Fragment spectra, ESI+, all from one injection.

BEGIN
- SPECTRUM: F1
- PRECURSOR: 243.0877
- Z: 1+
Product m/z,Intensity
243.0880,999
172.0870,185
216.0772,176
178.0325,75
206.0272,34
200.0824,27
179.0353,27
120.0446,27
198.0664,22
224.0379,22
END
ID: Best ion formula, uncertain: C12H11N4O2+. The call may need more than this one scan. Confidence 0.56. RT 3.2 min.
Possible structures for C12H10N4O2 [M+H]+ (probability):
lumichrome, Cc1cc2nc3[nH]c(=O)[nH]c(=O)c3nc2cc1C: 0.47
not listed: 0.53
Peaks:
m/z 243.0880 precursor
m/z 216.0772 C11H10N3O2+ (loss of HCN)
m/z 200.0824 C11H10N3O+ (loss of HNCO)
m/z 198.0664 C11H8N3O+ (loss of CH3NO)
m/z 172.0870 C10H10N3+ (loss of C2HNO2)
m/z 120.0446 C7H6NO+

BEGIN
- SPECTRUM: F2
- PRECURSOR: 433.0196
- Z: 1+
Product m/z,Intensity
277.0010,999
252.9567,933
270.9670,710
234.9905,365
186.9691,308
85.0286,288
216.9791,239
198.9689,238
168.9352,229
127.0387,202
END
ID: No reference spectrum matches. No formula scored well. Mass differences fit C6H10O5 to 270.9670, C6H12O6 to 252.9567. Small ions: 85.0286 C4H5O2+. RT 3.3 min.

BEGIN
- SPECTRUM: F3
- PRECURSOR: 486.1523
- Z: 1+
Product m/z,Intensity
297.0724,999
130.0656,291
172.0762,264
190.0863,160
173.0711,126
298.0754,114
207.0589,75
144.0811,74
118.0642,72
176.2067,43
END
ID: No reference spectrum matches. No formula scored well. Small ions: 144.0811 C10H10N+, 130.0656 C9H8N+. Commonly read as 130.0656 (indole methylene), though other structures fit. RT 3.3 min.

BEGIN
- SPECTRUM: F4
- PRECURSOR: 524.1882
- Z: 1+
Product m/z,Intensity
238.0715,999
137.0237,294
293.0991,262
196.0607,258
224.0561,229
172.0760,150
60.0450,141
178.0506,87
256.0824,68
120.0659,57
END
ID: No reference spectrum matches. Tentative formulas, best first: C23H30N3O11+ 0.21. Small ions: 120.0659 C4H10NO3+, 60.0450 C2H6NO+. RT 3.4 min.

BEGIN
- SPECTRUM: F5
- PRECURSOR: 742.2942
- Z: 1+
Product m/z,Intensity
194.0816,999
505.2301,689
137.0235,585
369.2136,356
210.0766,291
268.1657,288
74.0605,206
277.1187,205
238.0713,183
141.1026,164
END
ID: Tentatively CC(O)C(NC(=O)c1cccc(O)c1O)C(=O)NCCCN(CCCNC(=O)c1cccc(O)c1O)C(=O)C(NC(=O)c1cccc(O)c1O)C(C)O (C35H43N5O13, [M+H]+). Confidence 0.53. RT 3.7 min.
Possible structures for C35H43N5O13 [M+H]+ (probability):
CC(O)C(NC(=O)c1cccc(O)c1O)C(=O)NCCCN(CCCNC(=O)c1cccc(O)c1O)C(=O)C(NC(=O)c1cccc(O)c1O)C(C)O: 0.53
not listed: 0.47
Peaks:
m/z 277.1187 C14H17N2O4+
m/z 268.1657 C13H22N3O3+
m/z 238.0713 C11H12NO5+
m/z 210.0766 C10H12NO4+
m/z 194.0816 C10H12NO3+
m/z 141.1026 C7H13N2O+
m/z 137.0235 C7H5O3+
m/z 74.0605 C3H8NO+

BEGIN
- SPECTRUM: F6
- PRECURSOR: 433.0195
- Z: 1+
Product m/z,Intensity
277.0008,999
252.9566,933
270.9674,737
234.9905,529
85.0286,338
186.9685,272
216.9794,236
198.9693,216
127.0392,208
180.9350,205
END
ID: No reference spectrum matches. No formula scored well. Mass differences fit C6H10O5 to 270.9674, C6H12O6 to 252.9566. Small ions: 127.0392 C6H7O3+, 85.0286 C4H5O2+. RT 3.8 min.

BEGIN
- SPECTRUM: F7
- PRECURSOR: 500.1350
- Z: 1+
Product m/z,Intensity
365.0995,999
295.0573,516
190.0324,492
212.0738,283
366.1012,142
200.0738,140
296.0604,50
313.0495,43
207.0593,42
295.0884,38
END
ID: Best ion formula, uncertain: C21H30N3O5S3+. Confidence 0.78. RT 3.9 min.
Peaks:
m/z 365.0995 C17H21N2O3S2+
m/z 313.0495 C13H17N2OS3+
m/z 295.0573 C13H15N2O2S2+
m/z 212.0738 C10H14NO2S+
m/z 207.0593 C10H11N2OS+
m/z 200.0738 C9H14NO2S+
m/z 190.0324 C10H8NOS+

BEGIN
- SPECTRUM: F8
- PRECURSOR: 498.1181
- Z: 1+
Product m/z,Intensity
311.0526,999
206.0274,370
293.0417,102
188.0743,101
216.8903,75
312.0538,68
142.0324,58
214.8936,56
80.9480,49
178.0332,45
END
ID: Best ion formula, uncertain: C21H28N3O5S3+. Confidence 0.51. RT 4.0 min.
Possible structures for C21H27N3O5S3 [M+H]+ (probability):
CC1(C(=O)O)CSC(C(C)(C)C(O)C2CSC(C3CSC(c4cc(O)ccc4O)=N3)N2)=N1: 0.34
not listed: 0.66
Peaks:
m/z 311.0526 C13H15N2O3S2+
m/z 293.0417 C13H13N2O2S2+
m/z 206.0274 C10H8NO2S+
m/z 188.0743 C8H14NO2S+
m/z 178.0332 C9H8NOS+
m/z 142.0324 C6H8NOS+

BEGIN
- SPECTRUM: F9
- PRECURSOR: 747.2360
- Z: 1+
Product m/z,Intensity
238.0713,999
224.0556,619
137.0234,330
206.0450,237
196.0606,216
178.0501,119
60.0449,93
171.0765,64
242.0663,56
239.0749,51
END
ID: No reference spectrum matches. No formula scored well. Small ions: 171.0765 C7H11N2O3+, 60.0449 C2H6NO+. RT 4.0 min.

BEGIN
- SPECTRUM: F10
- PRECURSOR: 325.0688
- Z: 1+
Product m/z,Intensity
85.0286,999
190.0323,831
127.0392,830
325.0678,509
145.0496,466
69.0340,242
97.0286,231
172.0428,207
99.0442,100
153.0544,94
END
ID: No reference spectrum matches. No formula scored well. Small ions: 127.0392 C6H7O3+, 99.0442 C5H7O2+, 97.0286 C5H5O2+, 85.0286 C4H5O2+, 69.0340 C4H5O+. RT 4.1 min.

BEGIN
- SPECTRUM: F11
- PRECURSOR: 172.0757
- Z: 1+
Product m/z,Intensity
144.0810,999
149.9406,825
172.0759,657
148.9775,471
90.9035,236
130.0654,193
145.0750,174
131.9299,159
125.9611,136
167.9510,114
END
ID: Best ion formula, uncertain: C11H10NO+. Much of the strong signal is not assigned to this ion. RT 4.2 min.

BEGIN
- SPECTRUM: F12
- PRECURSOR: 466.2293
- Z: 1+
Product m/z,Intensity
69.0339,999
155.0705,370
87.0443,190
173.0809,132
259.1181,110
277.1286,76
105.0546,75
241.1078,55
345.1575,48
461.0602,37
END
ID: Tentatively CC(O)CC(=O)OC(C)CC(=O)OC(C)CC(=O)OC(C)CC(=O)OC(C)CC(=O)O (C20H32O11, [M+NH4]+). Confidence 0.68. RT 4.3 min.
Possible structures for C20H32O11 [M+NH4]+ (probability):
CC(O)CC(=O)OC(C)CC(=O)OC(C)CC(=O)OC(C)CC(=O)OC(C)CC(=O)O: 0.68
not listed: 0.32
Peaks:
m/z 277.1286 C12H21O7+
m/z 259.1181 C12H19O6+
m/z 241.1078 C12H17O5+
m/z 173.0809 C8H13O4+
m/z 155.0705 C8H11O3+
m/z 105.0546 C4H9O3+
m/z 87.0443 C4H7O2+
m/z 69.0339 C4H5O+

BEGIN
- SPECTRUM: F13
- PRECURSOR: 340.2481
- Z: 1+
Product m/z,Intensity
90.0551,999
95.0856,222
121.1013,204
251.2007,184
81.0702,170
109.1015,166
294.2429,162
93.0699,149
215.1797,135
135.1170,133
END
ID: Tentatively the lipid FA 16:2;O amide of alanine (C19H33NO4, [M+H]+). Confidence 0.64. RT 4.3 min.
Peaks:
m/z 294.2429 C18H32NO2+ (loss of CH2O2)
m/z 251.2007 C16H27O2+ (loss of C3H7NO2)
m/z 215.1797 C16H23+
m/z 135.1170 C10H15+
m/z 121.1013 C9H13+
m/z 109.1015 C8H13+
m/z 95.0856 C7H11+
m/z 93.0699 C7H9+
m/z 90.0551 C3H8NO2+
m/z 81.0702 C6H9+

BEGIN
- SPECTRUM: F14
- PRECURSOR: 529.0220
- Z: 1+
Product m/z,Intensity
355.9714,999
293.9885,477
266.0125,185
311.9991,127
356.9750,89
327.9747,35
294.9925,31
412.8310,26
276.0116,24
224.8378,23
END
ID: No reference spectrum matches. Tentative formulas, best first: C19H17N2O12S2+ 0.14. RT 4.4 min.

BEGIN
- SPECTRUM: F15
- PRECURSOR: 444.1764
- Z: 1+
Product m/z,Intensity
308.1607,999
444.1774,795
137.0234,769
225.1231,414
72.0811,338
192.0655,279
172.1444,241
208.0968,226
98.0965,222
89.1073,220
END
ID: [M+H]+ of C22H25N3O7, probably Photobactin, CC1OC(c2cccc(O)c2O)=NC1C(=O)NCCCCNC(=O)c1cccc(O)c1O. Confidence 0.73. RT 4.4 min.
Possible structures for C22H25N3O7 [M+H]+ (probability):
Photobactin, CC1OC(c2cccc(O)c2O)=NC1C(=O)NCCCCNC(=O)c1cccc(O)c1O: 0.73
not listed: 0.27
Peaks:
m/z 444.1774 precursor
m/z 308.1607 C15H22N3O4+ from *NCCCCNC(=O)C1N=C(c2cccc(O)c2O)OC1C
m/z 225.1231 C11H17N2O3+ from *NCCCCNC(=O)c1cccc(O)c1O
m/z 208.0968 C11H14NO3+ from *CCCCNC(=O)c1cccc(O)c1O
m/z 192.0655 C10H10NO3+
m/z 172.1444 C8H18N3O+
m/z 137.0234 C7H5O3+ from *C(=O)c1cccc(O)c1O
m/z 98.0965 C6H12N+
m/z 89.1073 C4H13N2+
m/z 72.0811 C4H10N+

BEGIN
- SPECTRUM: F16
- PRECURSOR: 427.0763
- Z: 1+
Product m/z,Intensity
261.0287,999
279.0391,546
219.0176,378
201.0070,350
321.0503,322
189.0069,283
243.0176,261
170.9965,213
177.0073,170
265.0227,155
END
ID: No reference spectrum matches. No formula scored well. Mass differences fit C6H10O5 to 265.0227. RT 4.6 min.

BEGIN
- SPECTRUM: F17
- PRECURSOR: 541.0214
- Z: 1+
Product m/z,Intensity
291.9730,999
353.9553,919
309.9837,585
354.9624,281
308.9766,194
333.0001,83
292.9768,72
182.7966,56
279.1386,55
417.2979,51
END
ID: Reads as inorganic or metal-containing ion. Confidence 0.65. RT 4.6 min.

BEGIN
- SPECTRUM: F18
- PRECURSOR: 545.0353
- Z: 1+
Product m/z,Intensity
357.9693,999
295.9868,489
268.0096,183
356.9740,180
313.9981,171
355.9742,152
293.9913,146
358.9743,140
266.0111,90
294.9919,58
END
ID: Reads as inorganic or metal-containing ion. Confidence 0.80. RT 4.6 min.

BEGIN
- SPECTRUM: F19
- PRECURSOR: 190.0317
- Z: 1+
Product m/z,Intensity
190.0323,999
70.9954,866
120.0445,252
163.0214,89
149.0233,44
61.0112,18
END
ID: [M+H-H2O]+ of C10H9NO2S; a weak lead is Aeruginol, OCc1csc(-c2ccccc2O)n1 or something close to it. Confidence 0.51. RT 4.7 min.
Possible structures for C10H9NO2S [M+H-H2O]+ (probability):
Aeruginol, OCc1csc(-c2ccccc2O)n1: 0.46
not listed: 0.54
Peaks:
m/z 190.0323 precursor
m/z 163.0214 C9H7OS+ (loss of HCN)
m/z 120.0445 C7H6NO+ (loss of C3H2S)
m/z 70.9954 C3H3S+

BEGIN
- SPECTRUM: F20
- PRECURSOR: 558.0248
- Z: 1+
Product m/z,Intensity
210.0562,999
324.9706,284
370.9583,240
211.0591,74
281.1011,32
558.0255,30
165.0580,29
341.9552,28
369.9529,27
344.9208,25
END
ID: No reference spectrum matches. No formula scored well. RT 4.7 min.

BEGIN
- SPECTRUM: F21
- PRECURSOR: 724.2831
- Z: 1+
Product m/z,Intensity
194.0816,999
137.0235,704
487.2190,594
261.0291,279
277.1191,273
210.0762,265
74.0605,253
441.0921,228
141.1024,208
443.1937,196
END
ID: Best ion formula, uncertain: C35H42N5O12+. Confidence 0.59. RT 4.8 min.
Peaks:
m/z 443.1937 C22H27N4O6+
m/z 277.1191 C14H17N2O4+
m/z 210.0762 C10H12NO4+
m/z 194.0816 C10H12NO3+
m/z 141.1024 C7H13N2O+
m/z 137.0235 C7H5O3+
m/z 74.0605 C3H8NO+

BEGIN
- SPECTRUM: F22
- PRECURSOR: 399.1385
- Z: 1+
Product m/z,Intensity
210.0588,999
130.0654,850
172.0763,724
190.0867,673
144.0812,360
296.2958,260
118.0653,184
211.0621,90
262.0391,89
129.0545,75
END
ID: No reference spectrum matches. No formula scored well. Small ions: 144.0812 C10H10N+, 130.0654 C9H8N+, 129.0545 C6H9O3+, 118.0653 C8H8N+. Commonly read as 130.0654 (indole methylene), though other structures fit. RT 4.8 min.

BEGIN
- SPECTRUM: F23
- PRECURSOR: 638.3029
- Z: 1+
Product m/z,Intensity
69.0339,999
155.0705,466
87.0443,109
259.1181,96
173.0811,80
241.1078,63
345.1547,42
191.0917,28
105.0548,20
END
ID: [M+NH4]+ of C28H44O15, probably CC(O)CC(=O)OC(C)CC(=O)OC(C)CC(=O)OC(C)CC(=O)OC(C)CC(=O)OC(C)CC(=O)OC(C)CC(=O)O. Confidence 0.78. RT 5.0 min.
Possible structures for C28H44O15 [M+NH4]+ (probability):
CC(O)CC(=O)OC(C)CC(=O)OC(C)CC(=O)OC(C)CC(=O)OC(C)CC(=O)OC(C)CC(=O)OC(C)CC(=O)O: 0.78
not listed: 0.22
Peaks:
m/z 345.1547 C16H25O8+
m/z 259.1181 C12H19O6+
m/z 241.1078 C12H17O5+
m/z 173.0811 C8H13O4+
m/z 155.0705 C8H11O3+
m/z 87.0443 C4H7O2+
m/z 69.0339 C4H5O+

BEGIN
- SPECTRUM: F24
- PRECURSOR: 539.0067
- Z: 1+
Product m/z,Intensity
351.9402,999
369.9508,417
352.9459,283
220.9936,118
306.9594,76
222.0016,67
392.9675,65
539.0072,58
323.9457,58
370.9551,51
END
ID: Reads as inorganic or metal-containing ion. Confidence 0.80. RT 5.0 min.

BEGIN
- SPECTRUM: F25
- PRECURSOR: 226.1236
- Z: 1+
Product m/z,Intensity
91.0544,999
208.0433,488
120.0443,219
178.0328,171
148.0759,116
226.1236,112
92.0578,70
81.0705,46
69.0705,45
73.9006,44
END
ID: Likely formula C15H15NO ([M+H]+, ion C15H16NO+). This scan alone may not settle the call. Confidence 0.84. RT 5.1 min.
Possible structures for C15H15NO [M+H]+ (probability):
N,N-dibenzylformamide, O=CN(Cc1ccccc1)Cc1ccccc1: 0.28
N-Benzyl-2-phenylacetamide, O=C(Cc1ccccc1)NCc1ccccc1: 0.10
not listed: 0.62
Peaks:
m/z 226.1236 precursor
m/z 148.0759 C9H10NO+ (loss of C6H6)
m/z 120.0443 C7H6NO+
m/z 91.0544 C7H7+
m/z 81.0705 C6H9+
m/z 69.0705 C5H9+

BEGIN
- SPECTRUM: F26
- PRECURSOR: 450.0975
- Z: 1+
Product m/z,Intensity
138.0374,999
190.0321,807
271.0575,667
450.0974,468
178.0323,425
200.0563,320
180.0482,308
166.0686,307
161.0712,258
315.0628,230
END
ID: Best ion formula, uncertain: C20H24N3O3S3+. Confidence 0.61. RT 5.2 min.
Peaks:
m/z 450.0974 precursor
m/z 315.0628 C16H15N2OS2+
m/z 200.0563 C9H14NS2+
m/z 190.0321 C10H8NOS+
m/z 180.0482 C9H10NOS+
m/z 178.0323 C9H8NOS+
m/z 166.0686 C9H12NS+
m/z 161.0712 C9H9N2O+
m/z 138.0374 C7H8NS+

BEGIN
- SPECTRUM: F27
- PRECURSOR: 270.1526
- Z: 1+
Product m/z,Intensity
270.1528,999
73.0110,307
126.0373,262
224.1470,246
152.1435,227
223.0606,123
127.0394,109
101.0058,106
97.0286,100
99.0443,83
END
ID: Likely formula C14H23NO2S ([M+H]+, ion C14H24NO2S+). Confidence 0.79. RT 5.3 min.
Possible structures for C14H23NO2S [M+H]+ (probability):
CCCCCCCC(=O)OCCc1scnc1C: 0.36
not listed: 0.64
Peaks:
m/z 270.1528 precursor
m/z 224.1470 C13H22NS+ (loss of CH2O2)
m/z 152.1435 C10H18N+
m/z 126.0373 C6H8NS+
m/z 101.0058 C4H5OS+
m/z 99.0443 C5H7O2+
m/z 97.0286 C5H5O2+
m/z 73.0110 C3H5S+

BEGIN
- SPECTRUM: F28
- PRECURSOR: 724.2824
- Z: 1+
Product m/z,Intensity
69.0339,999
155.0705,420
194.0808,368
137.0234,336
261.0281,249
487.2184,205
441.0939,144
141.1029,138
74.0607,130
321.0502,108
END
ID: Best ion formula, uncertain: C34H46NO16+. Confidence 0.59. RT 5.4 min.
Peaks:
m/z 487.2184 C23H35O11+
m/z 261.0281 C12H7NO6+•
m/z 194.0808 C10H12NO3+
m/z 155.0705 C8H11O3+
m/z 137.0234 C7H5O3+
m/z 69.0339 C4H5O+

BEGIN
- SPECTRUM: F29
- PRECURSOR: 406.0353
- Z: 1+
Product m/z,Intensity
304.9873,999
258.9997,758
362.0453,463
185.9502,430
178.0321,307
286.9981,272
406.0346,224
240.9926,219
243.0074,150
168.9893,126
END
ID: Likely formula C17H15N3O3S3 ([M+H]+, ion C17H16N3O3S3+). Confidence 0.74. RT 5.4 min.
Possible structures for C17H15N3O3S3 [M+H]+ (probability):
CC1(C(=O)O)CSC(c2csc(C3CSC(c4ccccc4O)=N3)n2)=N1 (in silico): 0.22
not listed: 0.78
Peaks:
m/z 406.0346 precursor
m/z 362.0453 C16H16N3OS3+ (loss of CO2)
m/z 304.9873 C13H9N2OS3+
m/z 286.9981 C10H11N2O2S3+
m/z 258.9997 C12H7N2OS2+
m/z 243.0074 C9H11N2S3+
m/z 240.9926 C9H9N2S3+
m/z 178.0321 C9H8NOS+
m/z 168.9893 C6H5N2S2+

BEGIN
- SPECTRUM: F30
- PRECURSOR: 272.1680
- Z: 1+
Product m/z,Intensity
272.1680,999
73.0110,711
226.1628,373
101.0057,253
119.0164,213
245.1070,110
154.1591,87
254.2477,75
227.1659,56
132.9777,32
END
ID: Likely formula C14H25NO2S ([M+H]+, ion C14H26NO2S+). Class: Carboxylic acids and derivatives. Confidence 0.84. RT 5.5 min.
Possible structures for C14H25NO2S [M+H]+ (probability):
CCCCCCCCCC1=NC(C)(C(=O)O)CS1 (in silico): 0.17
not listed: 0.83
Peaks:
m/z 272.1680 precursor
m/z 226.1628 C13H24NS+ (loss of CH2O2)
m/z 154.1591 C10H20N+
m/z 119.0164 C4H7O2S+
m/z 101.0057 C4H5OS+
m/z 73.0110 C3H5S+

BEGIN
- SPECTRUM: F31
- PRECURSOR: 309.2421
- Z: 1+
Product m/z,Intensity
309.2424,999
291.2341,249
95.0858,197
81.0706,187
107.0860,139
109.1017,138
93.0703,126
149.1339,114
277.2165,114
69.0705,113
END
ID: The ion is C19H33O3+. Confidence 0.99. RT 5.5 min.
Peaks:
m/z 309.2424 precursor
m/z 277.2165 C18H29O2+ (loss of CH4O)
m/z 109.1017 C8H13+
m/z 107.0860 C8H11+
m/z 95.0858 C7H11+
m/z 93.0703 C7H9+
m/z 81.0706 C6H9+
m/z 69.0705 C5H9+

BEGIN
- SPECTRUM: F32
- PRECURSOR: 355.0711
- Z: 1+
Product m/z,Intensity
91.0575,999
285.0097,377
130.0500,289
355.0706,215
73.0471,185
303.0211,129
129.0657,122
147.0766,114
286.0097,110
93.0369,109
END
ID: Reads as siloxane background ion. Confidence 0.95. RT 5.6 min.

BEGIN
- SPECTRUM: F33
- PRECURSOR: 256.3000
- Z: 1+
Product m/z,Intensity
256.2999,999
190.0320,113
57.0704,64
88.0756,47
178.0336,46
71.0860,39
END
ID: The ion is C17H38N+. RT 5.7 min.

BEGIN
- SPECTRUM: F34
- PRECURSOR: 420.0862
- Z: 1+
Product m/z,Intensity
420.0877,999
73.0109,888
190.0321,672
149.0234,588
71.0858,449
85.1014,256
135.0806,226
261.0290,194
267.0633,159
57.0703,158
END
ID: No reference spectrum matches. Tentative formulas, best first: C18H18N3O7S+ 0.83. The first would be C18H17N3O7S as [M+H]+. Under C18H18N3O7S+: peaks explained: 190.0321 C10H8NOS+, 149.0234 C8H5O3+, 135.0806 C9H11O+, 73.0109 C3H5S+, 71.0858 C5H11+, 57.0703 C4H9+. RT 5.7 min.

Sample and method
Mass spectrometer: Q Exactive
Treatment: iron added
Run type: standard
Dataset: Cheese culture extracts 20190516
